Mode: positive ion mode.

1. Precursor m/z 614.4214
picco 127.092 int. 2 / picco 179.175 int. 3 /
picco 289.247 int. 13 / picco 311.259 int. 94 /
picco 367.335 int. 100 / picco 385.342 int. 70 (C27H45O+) /
picco 578.313 int. 14 / picco 597.459 int. 5
Interpretation: Tentative composition C33H60NO9+. Retention time: 3.6 min.

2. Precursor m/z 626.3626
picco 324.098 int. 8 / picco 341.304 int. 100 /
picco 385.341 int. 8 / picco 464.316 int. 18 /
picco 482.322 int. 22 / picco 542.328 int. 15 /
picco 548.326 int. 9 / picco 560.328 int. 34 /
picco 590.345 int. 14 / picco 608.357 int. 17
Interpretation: Neutral losses: H2O to 608.357, 2 H2O to 590.345, C6H10O5 to 464.316. No confident formula. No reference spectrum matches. Retention time: 3.6 min.

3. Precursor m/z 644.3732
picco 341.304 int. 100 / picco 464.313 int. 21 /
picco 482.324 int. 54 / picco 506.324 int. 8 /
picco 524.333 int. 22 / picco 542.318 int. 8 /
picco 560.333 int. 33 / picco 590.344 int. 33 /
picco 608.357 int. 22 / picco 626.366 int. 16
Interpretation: Neutral losses: 2 H2O to 608.357, 3 H2O to 590.344, C6H10O5 to 482.324, C6H12O6 to 464.313. Ranked ion formulas (unconfirmed): C36H54NO9+ (100% of fragment height); C34H55NNaO9+ (100% of fragment height). Under C36H54NO9+: main product ions: 626.366 C36H52NO8+, 608.357 C36H50NO7+, 590.344 C36H48NO6+, 560.333 C35H46NO5+, 542.318 C35H44NO4+, 524.333 C32H46NO5+, 464.313 C30H42NO3+, 341.304 C21H41O3+. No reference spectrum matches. Retention time: 3.6 min.

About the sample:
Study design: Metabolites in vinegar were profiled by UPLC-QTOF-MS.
Preparation in this study: UPLC-QTOF-MS of vinegar, positive mode.
Run type: pooled QC
Method: positive mode UPLC-QTOF
Title: Analysis of metabolites in vinegar using UPLC-Qtof-MS
Tags: vinegar
